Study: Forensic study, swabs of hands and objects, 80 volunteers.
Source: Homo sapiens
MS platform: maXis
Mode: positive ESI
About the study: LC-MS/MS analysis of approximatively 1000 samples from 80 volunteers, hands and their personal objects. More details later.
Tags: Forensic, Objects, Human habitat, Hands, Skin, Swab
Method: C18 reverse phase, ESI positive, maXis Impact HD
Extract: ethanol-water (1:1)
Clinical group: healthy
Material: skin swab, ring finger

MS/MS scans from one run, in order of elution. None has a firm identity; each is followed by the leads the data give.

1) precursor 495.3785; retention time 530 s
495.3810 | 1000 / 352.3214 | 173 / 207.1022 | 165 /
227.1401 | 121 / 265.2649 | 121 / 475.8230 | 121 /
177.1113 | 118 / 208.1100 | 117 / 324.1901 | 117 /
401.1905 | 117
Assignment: Ion formula probably C31H52NaO3+. Another ion of the same compound would help confirm this.

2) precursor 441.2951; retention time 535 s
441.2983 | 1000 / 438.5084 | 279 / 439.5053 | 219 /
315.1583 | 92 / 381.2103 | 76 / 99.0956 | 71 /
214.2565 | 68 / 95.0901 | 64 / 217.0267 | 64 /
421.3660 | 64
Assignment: Ion formula probably C26H42NaO4+. Another ion of the same compound would help confirm this.

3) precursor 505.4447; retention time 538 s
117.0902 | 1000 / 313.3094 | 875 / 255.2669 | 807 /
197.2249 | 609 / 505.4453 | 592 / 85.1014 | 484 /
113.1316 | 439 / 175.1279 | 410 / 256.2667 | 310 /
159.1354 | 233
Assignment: Ion formula probably C29H61O6+.
Possible structures for C29H60O6 [M+H]+ (probability): CCCCCCCCCCCCCCOCC(C)OCC(C)OCC(C)OCC(C)OCC(C)O (in silico) (14%); none of these (86%)
Peaks: 505.4453 = C29H61O6+ (precursor); 313.3094 = C20H41O2+; 255.2669 = C17H35O+; 197.2249 = C14H29+; 117.0902 = C6H13O2+; 113.1316 = C8H17+; 85.1014 = C6H13+

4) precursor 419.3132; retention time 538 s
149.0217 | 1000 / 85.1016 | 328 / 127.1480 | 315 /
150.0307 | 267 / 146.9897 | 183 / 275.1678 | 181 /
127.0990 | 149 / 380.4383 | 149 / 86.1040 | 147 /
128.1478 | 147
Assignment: Ion formula probably C26H43O4+. Some main peaks are unassigned, so the spectrum may be mixed.

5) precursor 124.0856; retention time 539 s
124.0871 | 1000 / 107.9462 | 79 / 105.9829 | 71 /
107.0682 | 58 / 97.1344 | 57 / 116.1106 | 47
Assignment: Ion formula probably C6H10N3+. A better scan would help confirm this.

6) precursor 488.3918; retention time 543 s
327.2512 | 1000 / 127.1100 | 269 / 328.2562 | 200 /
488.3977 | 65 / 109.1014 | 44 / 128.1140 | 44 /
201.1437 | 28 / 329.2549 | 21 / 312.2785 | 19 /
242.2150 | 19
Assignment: Ion formula probably C27H54NO6+.
Peaks: 488.3977 = C27H54NO6+ (precursor); 327.2512 = C19H35O4+; 109.1014 = C8H13+

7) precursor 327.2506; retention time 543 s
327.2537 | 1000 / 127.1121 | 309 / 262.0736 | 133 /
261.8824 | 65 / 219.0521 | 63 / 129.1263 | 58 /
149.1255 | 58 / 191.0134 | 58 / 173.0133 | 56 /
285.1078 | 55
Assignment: Ion formula probably C19H35O4+. A better scan would help confirm this.

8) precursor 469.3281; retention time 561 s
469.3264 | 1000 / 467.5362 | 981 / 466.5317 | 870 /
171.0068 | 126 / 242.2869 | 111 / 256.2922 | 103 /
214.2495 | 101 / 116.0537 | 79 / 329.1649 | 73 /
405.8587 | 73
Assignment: Composition C28H46NaO4+; not identified further. Another ion of the same compound would help confirm this. Some main peaks are unassigned, so the spectrum may be mixed.

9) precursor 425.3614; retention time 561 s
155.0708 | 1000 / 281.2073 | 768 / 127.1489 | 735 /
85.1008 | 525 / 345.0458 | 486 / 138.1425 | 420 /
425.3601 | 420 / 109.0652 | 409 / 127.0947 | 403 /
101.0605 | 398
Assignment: [M+H]+ of C26H48O4; best candidate, uncertain: DINCH, CC(C)CCCCCCOC(=O)C1CCCCC1C(=O)OCCCCCCC(C)C. Some main peaks are unassigned, so the spectrum may be mixed.

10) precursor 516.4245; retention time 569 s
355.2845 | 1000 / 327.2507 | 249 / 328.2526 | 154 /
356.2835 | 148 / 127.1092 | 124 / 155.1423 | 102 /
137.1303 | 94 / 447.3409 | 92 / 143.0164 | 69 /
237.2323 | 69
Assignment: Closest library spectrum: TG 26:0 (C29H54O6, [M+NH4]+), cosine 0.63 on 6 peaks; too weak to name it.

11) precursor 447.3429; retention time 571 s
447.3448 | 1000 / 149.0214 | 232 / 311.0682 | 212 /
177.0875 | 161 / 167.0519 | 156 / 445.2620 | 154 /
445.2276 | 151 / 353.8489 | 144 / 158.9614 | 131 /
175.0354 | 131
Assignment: Ion formula probably C28H47O4+. A better scan would help confirm this. Some main peaks are unassigned, so the spectrum may be mixed.

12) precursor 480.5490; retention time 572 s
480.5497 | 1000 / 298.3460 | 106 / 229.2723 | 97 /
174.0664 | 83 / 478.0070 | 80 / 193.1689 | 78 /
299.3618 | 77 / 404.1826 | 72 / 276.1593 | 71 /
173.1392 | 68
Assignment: Ion formula probably C33H70N+.

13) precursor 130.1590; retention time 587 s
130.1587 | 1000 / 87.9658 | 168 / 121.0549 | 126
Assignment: Ion formula probably C8H20N+. A better scan would help confirm this.

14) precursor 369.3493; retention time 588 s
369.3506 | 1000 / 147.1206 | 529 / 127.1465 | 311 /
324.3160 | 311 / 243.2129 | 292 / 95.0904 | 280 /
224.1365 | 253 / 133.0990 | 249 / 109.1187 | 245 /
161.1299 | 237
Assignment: Ion formula probably C27H45+. A better scan would help confirm this. Some main peaks are unassigned, so the spectrum may be mixed.

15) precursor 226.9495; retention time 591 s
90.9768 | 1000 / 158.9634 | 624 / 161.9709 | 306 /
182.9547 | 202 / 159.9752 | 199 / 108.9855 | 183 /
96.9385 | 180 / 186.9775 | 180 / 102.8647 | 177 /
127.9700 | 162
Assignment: Probably not a sample metabolite as such: salt cluster ion, C3HO4F3Na3+. A better scan would help confirm this.
